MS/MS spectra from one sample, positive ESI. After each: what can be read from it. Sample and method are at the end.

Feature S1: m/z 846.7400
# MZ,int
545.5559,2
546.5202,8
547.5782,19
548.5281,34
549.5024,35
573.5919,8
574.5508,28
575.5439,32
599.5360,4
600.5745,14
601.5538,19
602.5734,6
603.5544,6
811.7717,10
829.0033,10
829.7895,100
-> Ion formula probably C53H98NO6+. The selected precursor is its M+2 isotope peak. RT 1599 s.

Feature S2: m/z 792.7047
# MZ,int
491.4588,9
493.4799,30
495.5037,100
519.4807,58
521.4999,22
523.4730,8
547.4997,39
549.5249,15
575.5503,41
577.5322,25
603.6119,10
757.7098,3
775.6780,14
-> Ion formula probably C49H94NO6+. RT 1601 s.

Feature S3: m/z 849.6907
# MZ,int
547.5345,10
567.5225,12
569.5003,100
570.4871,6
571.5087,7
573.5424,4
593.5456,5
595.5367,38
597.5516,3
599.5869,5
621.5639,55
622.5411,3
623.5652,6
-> Composition C53H94NaO6+; not identified further. A better scan would help confirm this. RT 1601 s.

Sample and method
Species: Homo sapiens
Mass spectrometer: LTQ Velos ETD
Clinical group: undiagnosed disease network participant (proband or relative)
Material: blood plasma
Method: LC-MS/MS lipidomics, positive mode
Dataset: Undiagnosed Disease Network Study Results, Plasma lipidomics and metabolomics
